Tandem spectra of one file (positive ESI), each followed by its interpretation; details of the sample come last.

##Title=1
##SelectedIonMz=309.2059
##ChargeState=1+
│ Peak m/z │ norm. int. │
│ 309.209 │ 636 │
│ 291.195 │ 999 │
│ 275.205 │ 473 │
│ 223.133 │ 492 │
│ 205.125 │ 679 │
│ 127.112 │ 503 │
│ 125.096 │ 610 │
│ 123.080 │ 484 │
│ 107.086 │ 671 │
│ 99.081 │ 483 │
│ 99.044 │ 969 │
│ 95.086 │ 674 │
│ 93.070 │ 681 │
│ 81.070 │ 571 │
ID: Precursor loses H2O to 291.195. By mass alone: 99.044 C5H7O2+, 95.086 C7H11+, 93.070 C7H9+. Observed at 4.4 min.

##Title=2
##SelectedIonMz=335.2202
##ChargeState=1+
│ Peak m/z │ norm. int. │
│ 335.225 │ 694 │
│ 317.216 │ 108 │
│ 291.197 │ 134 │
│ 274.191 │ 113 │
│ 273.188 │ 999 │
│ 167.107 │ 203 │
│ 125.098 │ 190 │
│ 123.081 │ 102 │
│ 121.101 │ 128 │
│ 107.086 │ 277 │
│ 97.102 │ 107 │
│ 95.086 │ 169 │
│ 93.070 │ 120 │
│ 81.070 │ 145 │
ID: By mass alone: 107.086 C8H11+, 95.086 C7H11+, 81.070 C6H9+. Observed at 4.4 min.

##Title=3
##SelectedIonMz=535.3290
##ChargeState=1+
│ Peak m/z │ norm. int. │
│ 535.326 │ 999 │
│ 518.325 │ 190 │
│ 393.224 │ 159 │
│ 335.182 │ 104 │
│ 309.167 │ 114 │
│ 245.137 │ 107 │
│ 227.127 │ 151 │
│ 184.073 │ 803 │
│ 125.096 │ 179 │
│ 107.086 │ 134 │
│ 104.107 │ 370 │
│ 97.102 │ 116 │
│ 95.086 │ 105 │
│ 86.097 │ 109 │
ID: By mass alone: 107.086 C8H11+, 104.107 C5H14NO+, 97.102 C7H13+. Often a marker: 104.107 (choline); isomers are possible. Observed at 4.4 min.

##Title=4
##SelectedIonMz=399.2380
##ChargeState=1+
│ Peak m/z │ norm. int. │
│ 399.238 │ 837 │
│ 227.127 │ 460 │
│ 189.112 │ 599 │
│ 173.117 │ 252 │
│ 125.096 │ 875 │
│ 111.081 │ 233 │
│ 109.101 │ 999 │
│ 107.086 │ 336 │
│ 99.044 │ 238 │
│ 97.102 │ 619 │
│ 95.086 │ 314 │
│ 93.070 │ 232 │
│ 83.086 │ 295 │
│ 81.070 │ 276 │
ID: Fragment formulas: 109.101 C8H13+, 97.102 C7H13+. Ion C21H35O7+, likely [M+H]+ of C21H34O7; structure open. Observed at 4.4 min.

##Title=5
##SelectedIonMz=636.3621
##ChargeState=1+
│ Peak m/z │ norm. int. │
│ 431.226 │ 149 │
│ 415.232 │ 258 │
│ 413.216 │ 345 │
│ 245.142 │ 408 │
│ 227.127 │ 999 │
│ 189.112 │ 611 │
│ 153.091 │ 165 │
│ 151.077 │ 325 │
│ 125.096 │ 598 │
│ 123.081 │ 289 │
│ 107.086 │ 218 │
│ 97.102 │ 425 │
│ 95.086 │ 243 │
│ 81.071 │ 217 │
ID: Fragment formulas: 413.216 C21H33O8+, 227.127 C12H19O4+, 189.112 C9H17O4+, 97.102 C7H13+. Best ion formula, uncertain: C30H54NO13+. Observed at 4.5 min.

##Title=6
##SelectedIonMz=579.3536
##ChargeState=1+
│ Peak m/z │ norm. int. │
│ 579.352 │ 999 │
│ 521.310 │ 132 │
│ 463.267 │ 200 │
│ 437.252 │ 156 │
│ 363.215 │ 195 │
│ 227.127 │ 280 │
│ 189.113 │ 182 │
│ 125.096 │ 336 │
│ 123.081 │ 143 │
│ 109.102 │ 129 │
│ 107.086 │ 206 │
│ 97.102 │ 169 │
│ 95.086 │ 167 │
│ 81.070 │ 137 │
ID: Best ion formula, uncertain: C32H51O9+. A better scan would help confirm this. Observed at 4.5 min.

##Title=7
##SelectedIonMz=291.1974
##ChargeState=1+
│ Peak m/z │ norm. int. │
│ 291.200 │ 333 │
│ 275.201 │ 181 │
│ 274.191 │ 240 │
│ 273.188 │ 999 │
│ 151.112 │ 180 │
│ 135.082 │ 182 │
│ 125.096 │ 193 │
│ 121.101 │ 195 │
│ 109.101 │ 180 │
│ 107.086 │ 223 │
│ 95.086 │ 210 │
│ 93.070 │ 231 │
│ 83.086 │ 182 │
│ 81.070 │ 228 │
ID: Precursor loses H2O to 273.188. By mass alone: 107.086 C8H11+, 93.070 C7H9+, 81.070 C6H9+. Observed at 4.5 min.

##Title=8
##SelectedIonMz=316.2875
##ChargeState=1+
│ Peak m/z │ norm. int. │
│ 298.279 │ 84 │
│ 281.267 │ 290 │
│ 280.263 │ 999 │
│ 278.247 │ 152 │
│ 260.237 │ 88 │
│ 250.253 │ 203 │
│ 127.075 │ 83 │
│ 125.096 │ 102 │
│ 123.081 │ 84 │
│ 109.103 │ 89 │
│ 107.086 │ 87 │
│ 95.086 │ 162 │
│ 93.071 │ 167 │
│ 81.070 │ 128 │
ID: By mass alone: 107.086 C8H11+, 95.086 C7H11+, 81.070 C6H9+. Observed at 4.5 min.

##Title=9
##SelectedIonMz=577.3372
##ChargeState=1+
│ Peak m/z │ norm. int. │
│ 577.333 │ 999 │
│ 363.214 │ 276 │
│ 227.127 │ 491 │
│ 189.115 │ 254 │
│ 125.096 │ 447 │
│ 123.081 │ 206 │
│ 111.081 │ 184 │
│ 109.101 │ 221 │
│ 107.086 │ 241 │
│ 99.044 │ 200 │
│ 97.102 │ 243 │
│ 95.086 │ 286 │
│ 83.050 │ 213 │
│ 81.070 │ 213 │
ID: By mass alone: 107.086 C8H11+, 97.102 C7H13+, 95.086 C7H11+. Observed at 4.5 min.

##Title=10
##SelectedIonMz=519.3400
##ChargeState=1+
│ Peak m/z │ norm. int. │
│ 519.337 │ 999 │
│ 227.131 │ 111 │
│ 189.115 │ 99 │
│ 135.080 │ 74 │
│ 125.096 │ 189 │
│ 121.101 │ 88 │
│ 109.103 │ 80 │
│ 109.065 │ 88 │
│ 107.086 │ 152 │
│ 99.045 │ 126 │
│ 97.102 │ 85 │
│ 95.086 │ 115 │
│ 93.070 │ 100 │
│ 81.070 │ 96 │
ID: By mass alone: 107.086 C8H11+, 99.045 C5H7O2+, 95.086 C7H11+. Observed at 4.5 min.

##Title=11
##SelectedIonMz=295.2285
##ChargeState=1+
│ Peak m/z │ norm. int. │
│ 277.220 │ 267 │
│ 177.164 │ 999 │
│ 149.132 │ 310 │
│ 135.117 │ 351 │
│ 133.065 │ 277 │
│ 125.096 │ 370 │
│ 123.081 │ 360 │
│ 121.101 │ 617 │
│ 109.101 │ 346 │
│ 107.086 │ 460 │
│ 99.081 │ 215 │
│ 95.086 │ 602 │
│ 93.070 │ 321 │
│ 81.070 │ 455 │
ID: By mass alone: 121.101 C9H13+, 107.086 C8H11+, 95.086 C7H11+. Observed at 4.5 min.

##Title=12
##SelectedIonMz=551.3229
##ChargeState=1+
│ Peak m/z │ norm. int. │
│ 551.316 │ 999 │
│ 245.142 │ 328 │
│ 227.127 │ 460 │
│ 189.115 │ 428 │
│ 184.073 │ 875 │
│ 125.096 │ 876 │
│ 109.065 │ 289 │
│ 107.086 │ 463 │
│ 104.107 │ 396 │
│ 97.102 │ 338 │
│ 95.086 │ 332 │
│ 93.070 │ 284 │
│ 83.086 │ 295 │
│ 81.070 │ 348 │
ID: By mass alone: 107.086 C8H11+, 104.107 C5H14NO+, 81.070 C6H9+. Often a marker: 104.107 (choline); isomers are possible. Candidate ion formulas, none certain: C31H43N4O5+, score 0.09. Observed at 4.5 min.

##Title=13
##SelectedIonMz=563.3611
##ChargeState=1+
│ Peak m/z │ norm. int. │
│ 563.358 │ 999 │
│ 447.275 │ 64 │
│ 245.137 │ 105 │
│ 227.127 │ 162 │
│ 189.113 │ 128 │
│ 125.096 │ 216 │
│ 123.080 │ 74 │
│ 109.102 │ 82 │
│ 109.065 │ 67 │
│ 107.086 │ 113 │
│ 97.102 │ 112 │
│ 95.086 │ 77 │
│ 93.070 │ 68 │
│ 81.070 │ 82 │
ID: By mass alone: 107.086 C8H11+, 97.102 C7H13+, 81.070 C6H9+. Observed at 4.5 min.

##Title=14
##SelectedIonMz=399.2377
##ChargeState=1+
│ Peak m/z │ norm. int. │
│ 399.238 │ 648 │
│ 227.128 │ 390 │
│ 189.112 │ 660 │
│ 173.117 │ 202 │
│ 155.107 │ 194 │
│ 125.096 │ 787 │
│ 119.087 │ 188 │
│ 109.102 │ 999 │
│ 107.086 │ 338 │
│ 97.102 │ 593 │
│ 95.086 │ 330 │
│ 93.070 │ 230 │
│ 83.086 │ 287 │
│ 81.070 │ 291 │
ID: Ion C21H35O7+, likely [M+H]+ of C21H34O7; structure open. Observed at 4.5 min.

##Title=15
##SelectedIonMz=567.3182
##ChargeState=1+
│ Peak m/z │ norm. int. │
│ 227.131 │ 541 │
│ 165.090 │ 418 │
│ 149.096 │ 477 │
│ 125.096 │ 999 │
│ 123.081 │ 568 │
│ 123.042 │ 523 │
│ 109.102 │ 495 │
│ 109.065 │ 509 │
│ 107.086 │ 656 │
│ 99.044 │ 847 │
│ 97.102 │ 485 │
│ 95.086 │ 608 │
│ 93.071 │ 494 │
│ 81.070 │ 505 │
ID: By mass alone: 107.086 C8H11+, 99.044 C5H7O2+, 95.086 C7H11+. Observed at 4.6 min.

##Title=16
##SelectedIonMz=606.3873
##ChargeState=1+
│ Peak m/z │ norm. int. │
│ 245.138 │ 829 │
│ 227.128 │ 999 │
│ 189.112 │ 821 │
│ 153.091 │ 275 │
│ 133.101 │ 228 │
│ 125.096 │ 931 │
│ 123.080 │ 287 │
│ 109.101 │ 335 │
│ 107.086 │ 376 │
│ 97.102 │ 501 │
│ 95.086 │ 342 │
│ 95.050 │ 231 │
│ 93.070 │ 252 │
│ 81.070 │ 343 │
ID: By mass alone: 107.086 C8H11+, 97.102 C7H13+, 81.070 C6H9+. Observed at 4.6 min.

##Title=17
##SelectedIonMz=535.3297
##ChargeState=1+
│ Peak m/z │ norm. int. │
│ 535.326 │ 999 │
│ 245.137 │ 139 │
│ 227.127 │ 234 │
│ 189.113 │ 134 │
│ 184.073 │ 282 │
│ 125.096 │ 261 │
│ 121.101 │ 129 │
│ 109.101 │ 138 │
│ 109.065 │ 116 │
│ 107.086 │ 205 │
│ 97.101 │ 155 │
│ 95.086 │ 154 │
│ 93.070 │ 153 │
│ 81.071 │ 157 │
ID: By mass alone: 107.086 C8H11+, 97.101 C7H13+, 81.071 C6H9+. Observed at 4.6 min.

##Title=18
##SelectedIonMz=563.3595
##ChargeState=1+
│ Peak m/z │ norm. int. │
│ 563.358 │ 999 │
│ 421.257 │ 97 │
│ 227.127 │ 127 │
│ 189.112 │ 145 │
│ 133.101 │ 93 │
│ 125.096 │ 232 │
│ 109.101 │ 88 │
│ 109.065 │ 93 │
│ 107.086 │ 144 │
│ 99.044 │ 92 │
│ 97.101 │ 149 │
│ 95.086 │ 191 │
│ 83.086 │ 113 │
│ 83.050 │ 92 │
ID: Best ion formula, uncertain: C32H51O8+. A better scan would help confirm this. Observed at 4.6 min.

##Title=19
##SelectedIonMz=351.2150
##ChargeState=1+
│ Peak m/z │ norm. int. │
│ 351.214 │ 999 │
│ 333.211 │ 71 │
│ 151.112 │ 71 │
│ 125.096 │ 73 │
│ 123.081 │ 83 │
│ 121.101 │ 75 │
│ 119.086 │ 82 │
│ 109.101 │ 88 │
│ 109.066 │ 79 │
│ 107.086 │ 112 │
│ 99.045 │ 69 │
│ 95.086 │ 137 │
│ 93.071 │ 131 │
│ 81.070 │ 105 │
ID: Best ion formula, uncertain: C18H32NaO5+. Observed at 4.6 min.

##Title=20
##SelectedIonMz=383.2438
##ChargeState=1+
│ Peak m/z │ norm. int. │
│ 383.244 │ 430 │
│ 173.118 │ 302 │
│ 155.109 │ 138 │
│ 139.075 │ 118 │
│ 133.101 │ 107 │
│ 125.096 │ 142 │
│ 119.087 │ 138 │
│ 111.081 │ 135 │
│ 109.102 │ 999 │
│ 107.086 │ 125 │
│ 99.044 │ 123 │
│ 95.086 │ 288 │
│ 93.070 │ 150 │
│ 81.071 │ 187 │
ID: Best ion formula, uncertain: C21H35O6+. Observed at 4.6 min.

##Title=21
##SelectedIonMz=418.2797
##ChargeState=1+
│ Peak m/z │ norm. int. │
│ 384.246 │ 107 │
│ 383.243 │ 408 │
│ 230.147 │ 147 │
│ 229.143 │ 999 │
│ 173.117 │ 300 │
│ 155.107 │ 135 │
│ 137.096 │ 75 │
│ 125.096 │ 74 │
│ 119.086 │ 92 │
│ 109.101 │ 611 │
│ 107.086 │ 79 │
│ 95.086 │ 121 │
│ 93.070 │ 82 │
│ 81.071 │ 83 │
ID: Precursor loses H2O + NH3 to 383.243. Best ion formula, uncertain: C21H40NO7+. Observed at 4.7 min.

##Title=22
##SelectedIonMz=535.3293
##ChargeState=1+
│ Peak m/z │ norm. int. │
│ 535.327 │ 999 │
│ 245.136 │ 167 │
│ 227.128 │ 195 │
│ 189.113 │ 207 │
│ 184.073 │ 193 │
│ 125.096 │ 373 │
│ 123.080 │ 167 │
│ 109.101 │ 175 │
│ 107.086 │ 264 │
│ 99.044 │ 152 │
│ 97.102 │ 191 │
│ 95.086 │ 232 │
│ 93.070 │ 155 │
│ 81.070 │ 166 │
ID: By mass alone: 107.086 C8H11+, 97.102 C7H13+, 95.086 C7H11+. Observed at 4.7 min.

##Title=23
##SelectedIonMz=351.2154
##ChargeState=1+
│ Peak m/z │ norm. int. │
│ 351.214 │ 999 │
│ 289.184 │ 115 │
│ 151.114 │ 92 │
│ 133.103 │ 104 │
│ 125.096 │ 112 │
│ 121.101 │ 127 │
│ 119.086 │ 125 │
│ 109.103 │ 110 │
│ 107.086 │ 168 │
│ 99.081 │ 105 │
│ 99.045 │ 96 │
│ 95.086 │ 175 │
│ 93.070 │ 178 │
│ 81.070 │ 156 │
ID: Best ion formula, uncertain: C18H32NaO5+. Observed at 4.7 min.

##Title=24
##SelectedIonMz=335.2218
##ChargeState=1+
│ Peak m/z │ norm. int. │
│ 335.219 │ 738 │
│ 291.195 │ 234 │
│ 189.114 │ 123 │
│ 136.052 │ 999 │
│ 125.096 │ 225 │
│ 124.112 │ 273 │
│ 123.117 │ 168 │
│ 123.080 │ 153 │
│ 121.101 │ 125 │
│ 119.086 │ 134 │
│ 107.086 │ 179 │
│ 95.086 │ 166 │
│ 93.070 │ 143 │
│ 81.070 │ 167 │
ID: By mass alone: 124.112 C8H14N+, 123.117 C9H15+, 107.086 C8H11+. Observed at 4.7 min.

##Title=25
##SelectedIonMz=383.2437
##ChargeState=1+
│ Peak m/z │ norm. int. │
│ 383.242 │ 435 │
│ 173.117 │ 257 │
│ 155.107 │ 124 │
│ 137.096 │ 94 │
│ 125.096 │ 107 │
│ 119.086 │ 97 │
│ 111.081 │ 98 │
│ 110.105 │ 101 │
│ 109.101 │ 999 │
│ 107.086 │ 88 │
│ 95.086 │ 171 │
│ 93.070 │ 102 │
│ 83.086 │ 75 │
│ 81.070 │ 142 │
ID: Fragment formulas: 173.117 C9H17O3+, 109.101 C8H13+, 95.086 C7H11+. Best ion formula, uncertain: C21H35O6+. Observed at 4.7 min.

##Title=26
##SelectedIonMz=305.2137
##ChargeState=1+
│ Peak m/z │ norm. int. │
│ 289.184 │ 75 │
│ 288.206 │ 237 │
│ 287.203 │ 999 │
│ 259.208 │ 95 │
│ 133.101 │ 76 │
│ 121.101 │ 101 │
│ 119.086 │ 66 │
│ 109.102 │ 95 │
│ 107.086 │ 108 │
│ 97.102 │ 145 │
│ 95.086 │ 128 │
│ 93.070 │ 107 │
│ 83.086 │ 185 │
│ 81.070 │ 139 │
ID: Precursor loses H2O to 287.203. Candidate ion formulas, none certain: C16H33O3S+, score 0.85. Top candidate: [M+H]+ of C16H32O3S. If C16H33O3S+: fragments: 287.203 C16H31O2S+, 97.102 C7H13+, 83.086 C6H11+, 81.070 C6H9+. Observed at 4.7 min.

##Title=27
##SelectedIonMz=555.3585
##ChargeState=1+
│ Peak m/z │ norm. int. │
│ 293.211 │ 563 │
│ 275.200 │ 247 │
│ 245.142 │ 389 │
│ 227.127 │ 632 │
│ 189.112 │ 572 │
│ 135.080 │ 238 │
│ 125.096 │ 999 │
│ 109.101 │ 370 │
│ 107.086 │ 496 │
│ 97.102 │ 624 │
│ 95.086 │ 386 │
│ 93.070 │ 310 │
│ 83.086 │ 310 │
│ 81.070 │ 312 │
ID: By mass alone: 107.086 C8H11+, 97.102 C7H13+, 95.086 C7H11+. Observed at 4.7 min.

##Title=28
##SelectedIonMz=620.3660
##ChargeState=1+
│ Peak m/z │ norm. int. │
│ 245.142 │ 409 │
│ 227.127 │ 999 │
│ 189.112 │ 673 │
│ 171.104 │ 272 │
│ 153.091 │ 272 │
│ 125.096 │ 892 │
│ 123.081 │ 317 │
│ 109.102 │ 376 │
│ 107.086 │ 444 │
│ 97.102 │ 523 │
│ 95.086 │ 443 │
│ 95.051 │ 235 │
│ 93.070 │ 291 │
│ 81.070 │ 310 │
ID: Best ion formula, uncertain: C30H54NO12+. A better scan would help confirm this. Observed at 4.8 min.

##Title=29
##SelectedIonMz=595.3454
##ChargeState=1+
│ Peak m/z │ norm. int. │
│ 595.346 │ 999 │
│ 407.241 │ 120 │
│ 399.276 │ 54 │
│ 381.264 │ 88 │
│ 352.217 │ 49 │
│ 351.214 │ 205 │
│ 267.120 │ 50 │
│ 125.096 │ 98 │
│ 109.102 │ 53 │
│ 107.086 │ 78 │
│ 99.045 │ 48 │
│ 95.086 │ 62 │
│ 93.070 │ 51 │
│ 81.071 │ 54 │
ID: By mass alone: 107.086 C8H11+, 95.086 C7H11+, 81.071 C6H9+. Observed at 4.8 min.

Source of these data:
Listed for the study as a whole: Homo sapiens, environmental samples
Mass spectrometer: Orbitrap (Q-Exactive)
Preparation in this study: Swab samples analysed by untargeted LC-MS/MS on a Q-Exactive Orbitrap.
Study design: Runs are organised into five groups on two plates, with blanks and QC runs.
Run details: material: swab
MassIVE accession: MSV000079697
